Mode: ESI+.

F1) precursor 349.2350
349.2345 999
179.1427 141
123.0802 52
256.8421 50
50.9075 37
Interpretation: Ion formula probably C19H34NaO4+. A better scan would help confirm this. Confidence 0.73. Observed at 6.8 min.
Peak formulas, by exact mass: 349.2345: precursor; 179.1427: C12H19O+ (loss of C7H15NaO3); 123.0802: C8H11O+

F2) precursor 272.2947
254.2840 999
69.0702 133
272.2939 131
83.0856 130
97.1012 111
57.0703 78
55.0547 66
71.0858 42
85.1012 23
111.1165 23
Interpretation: Tentatively the lipid SPB 17:0;O (C17H37NO, [M+H]+). Confidence 0.80. Observed at 6.4 min.
Peak formulas, by exact mass: 272.2939: precursor; 254.2840: C17H36N+ (loss of H2O); 97.1012: C7H13+ (loss of C10H25NO); 83.0856: C6H11+ (loss of C11H27NO); 71.0858: C5H11+; 69.0702: C5H9+; 57.0703: C4H9+; 55.0547: C4H7+

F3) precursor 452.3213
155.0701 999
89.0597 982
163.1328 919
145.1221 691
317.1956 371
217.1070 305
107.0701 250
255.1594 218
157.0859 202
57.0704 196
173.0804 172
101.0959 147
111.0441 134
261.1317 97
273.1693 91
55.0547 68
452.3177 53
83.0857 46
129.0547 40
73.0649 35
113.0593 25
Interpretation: [M+NH4]+ of C22H42O8, probably Bis[2-(2-butoxyethoxy)ethyl] hexandioate, CCCCOCCOCCOC(=O)CCCCC(=O)OCCOCCOCCCC. Confidence 0.71. Observed at 6.4 min.
Peak formulas, by exact mass: 452.3177: precursor; 217.1070: C10H17O5+; 173.0804: C8H13O4+; 163.1328: C8H19O3+; 157.0859: C8H13O3+; 155.0701: C8H11O3+; 145.1221: C8H17O2+; 111.0441: C6H7O2+; 107.0701: C4H11O3+; 101.0959: C6H13O+; 89.0597: C4H9O2+; 83.0857: C6H11+; 57.0704: C4H9+; 55.0547: C4H7+
Chance of each structure for C22H42O8 [M+NH4]+: Bis[2-(2-butoxyethoxy)ethyl] hexandioate, CCCCOCCOCCOC(=O)CCCCC(=O)OCCOCCOCCCC: 0.71; bis[2-(2-butoxyethoxy)ethyl] 2-propylpropanedioate, CCCCOCCOCCOC(=O)C(CCC)C(=O)OCCOCCOCCCC: 0.03; something else: 0.26

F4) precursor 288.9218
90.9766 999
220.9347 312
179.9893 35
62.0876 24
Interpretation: Likely inorganic or metal-containing ion. Confidence 0.65. Observed at 6.0 min.

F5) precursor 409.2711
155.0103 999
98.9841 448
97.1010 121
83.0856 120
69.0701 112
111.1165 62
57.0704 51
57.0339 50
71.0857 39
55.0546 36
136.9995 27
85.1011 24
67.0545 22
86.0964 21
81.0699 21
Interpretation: C20H42O6P+; most likely C20H41O6P as [M+H]+. No structure assigned. Confidence 0.86. Observed at 6.9 min.
Peak formulas, by exact mass: 155.0103: C3H8O5P+; 111.1165: C8H15+; 98.9841: H4O4P+; 97.1010: C7H13+; 83.0856: C6H11+; 69.0701: C5H9+; 57.0704: C4H9+; 57.0339: C3H5O+

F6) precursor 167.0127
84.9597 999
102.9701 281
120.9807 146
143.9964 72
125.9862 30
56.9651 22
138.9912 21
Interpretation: Likely inorganic or metal-containing ion. Confidence 0.80. Observed at 6.6 min.

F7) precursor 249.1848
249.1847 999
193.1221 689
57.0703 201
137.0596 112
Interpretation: [M+H]+ of C16H24O2, probably 3',5'-Bis(tert-butyl)-4'-hydroxyacetophenone, CC(=O)c1cc(C(C)(C)C)c(O)c(C(C)(C)C)c1. Confidence 0.76. Observed at 6.4 min.
Peak formulas, by exact mass: 249.1847: precursor; 193.1221: C12H17O2+ (loss of C4H8); 137.0596: C8H9O2+ (loss of C8H16); 57.0703: C4H9+ (loss of C12H16O2)
Chance of each structure for C16H24O2 [M+H]+: 3',5'-Bis(tert-butyl)-4'-hydroxyacetophenone, CC(=O)c1cc(C(C)(C)C)c(O)c(C(C)(C)C)c1: 0.76; 1-(3,5-ditert-butyl-2-hydroxyphenyl)ethanone, CC(=O)c1cc(C(C)(C)C)cc(C(C)(C)C)c1O: 0.03; 7-tert-butyl-2,2,8-trimethyl-3,4-dihydrochromen-6-ol, Cc1c2c(cc(O)c1C(C)(C)C)CCC(C)(C)O2: 0.03; something else: 0.18

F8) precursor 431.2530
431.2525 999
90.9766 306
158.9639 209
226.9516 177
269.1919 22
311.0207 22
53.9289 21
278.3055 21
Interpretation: Composition C20H41NaO6P+; not identified further. This ion alone may not settle the call. Observed at 6.9 min.

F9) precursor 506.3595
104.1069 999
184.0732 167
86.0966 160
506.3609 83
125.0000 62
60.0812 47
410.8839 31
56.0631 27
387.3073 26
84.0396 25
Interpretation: Probably LPC O-18:2, C26H52NO6P, as [M+H]+. Confidence 0.78. Observed at 6.2 min.
Peak formulas, by exact mass: 506.3609: precursor; 184.0732: C5H15NO4P+; 125.0000: C2H6O4P+; 104.1069: C5H14NO+; 86.0966: C5H12N+; 60.0812: C3H10N+

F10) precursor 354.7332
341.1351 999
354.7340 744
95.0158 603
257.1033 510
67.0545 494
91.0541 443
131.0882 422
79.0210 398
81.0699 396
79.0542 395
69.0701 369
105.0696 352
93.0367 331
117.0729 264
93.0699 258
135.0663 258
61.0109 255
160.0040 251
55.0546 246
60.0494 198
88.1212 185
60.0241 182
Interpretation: Small ions: 135.0663 C6H7N4+, 105.0696 C8H9+, 93.0699 C7H9+, 91.0541 C7H7+, 81.0699 C6H9+, 79.0542 C6H7+, 69.0701 C5H9+, 67.0545 C5H7+, 55.0546 C4H7+. Possible markers: 91.0541 (benzyl or tropylium). No formula scored well. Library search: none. Observed at 7.1 min.

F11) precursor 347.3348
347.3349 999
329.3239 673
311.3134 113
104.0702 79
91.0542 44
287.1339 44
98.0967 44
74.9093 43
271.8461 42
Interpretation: Ion formula probably C20H44NO3+. The selected precursor is its M+1 isotope peak. Observed at 6.2 min.

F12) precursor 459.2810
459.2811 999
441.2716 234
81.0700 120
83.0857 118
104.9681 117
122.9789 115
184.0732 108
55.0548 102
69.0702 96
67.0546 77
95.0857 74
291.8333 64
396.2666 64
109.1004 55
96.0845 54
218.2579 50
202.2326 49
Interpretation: Losses from the precursor: H2O to 441.2716. Small ions: 95.0857 C7H11+, 83.0857 C6H11+, 81.0700 C6H9+, 69.0702 C5H9+, 67.0546 C5H7+. Candidate ion formulas, none certain: C21H39N4O7+ (49% of fragment height). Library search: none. Observed at 6.8 min.

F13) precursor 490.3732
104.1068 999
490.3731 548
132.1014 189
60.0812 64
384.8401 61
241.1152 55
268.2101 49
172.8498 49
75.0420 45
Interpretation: C26H52NO7+; most likely C26H51NO7 as [M+H]+. No structure assigned. Confidence 0.75. Observed at 6.6 min.
Peak formulas, by exact mass: 490.3731: precursor; 132.1014: C6H14NO2+; 104.1068: C5H14NO+; 60.0812: C3H10N+

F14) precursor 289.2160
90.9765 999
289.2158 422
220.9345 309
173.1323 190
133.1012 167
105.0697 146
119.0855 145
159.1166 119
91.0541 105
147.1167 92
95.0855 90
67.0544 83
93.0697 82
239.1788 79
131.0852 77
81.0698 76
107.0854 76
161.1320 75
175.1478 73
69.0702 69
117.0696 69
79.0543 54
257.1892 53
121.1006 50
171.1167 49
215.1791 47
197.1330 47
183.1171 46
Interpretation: Composition C19H29O2+; not identified further. Much of the strong signal is not assigned to this ion. Observed at 6.7 min.

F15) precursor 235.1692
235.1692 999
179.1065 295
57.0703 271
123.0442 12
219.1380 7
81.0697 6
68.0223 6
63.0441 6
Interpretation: [M+H]+ of C15H22O2, probably 3,5-Ditert-butyl-4-hydroxybenzaldehyde, CC(C)(C)c1cc(C=O)cc(C(C)(C)C)c1O. Confidence 0.88. Observed at 6.3 min.
Peak formulas, by exact mass: 235.1692: precursor; 179.1065: C11H15O2+ (loss of C4H8); 57.0703: C4H9+ (loss of C11H14O2)
Chance of each structure for C15H22O2 [M+H]+: 3,5-Ditert-butyl-4-hydroxybenzaldehyde, CC(C)(C)c1cc(C=O)cc(C(C)(C)C)c1O: 0.88; 3,5-Di-tert-butylsalicylaldehyde, CC(C)(C)c1cc(C=O)c(O)c(C(C)(C)C)c1: 0.06; something else: 0.06

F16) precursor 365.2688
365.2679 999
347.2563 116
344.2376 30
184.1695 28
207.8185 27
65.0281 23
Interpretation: Composition C22H37O4+; not identified further. A better scan would help confirm this. Observed at 6.5 min.

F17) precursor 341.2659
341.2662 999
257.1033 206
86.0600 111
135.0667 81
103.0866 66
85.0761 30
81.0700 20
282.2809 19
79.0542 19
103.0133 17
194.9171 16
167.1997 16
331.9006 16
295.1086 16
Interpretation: Composition C18H38NaO4+; not identified further. This ion alone may not settle the call. Observed at 7.2 min.

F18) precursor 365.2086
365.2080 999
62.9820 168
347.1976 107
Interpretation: Ion formula probably C22H30NaO3+. A better scan would help confirm this. Observed at 6.4 min.

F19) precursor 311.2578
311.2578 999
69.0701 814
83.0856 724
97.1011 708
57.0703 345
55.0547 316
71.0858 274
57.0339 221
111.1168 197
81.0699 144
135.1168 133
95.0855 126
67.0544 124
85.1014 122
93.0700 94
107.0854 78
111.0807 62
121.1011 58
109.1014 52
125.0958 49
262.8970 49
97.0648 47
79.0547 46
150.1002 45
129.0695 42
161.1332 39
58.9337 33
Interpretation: C19H35O3+; most likely C19H36O4 as [M+H-H2O]+. No structure assigned. Confidence 0.87. Observed at 6.1 min.
Peak formulas, by exact mass: 311.2578: precursor; 161.1332: C12H17+ (loss of C7H18O3); 135.1168: C10H15+ (loss of C9H20O3); 129.0695: C10H9+ (loss of C9H26O3); 125.0958: C8H13O+ (loss of C11H22O2); 121.1011: C9H13+ (loss of C10H22O3); 111.1168: C8H15+; 111.0807: C7H11O+; 109.1014: C8H13+; 107.0854: C8H11+; 97.1011: C7H13+; 97.0648: C6H9O+; 95.0855: C7H11+; 93.0700: C7H9+; 85.1014: C6H13+; 83.0856: C6H11+; 81.0699: C6H9+; 79.0547: C6H7+; 71.0858: C5H11+; 69.0701: C5H9+; 67.0544: C5H7+; 57.0703: C4H9+; 57.0339: C3H5O+; 55.0547: C4H7+

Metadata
MS platform: Q Exactive
Method: C18 reversed-phase, positive mode, Q Exactive DDA
Run type: blank
Title: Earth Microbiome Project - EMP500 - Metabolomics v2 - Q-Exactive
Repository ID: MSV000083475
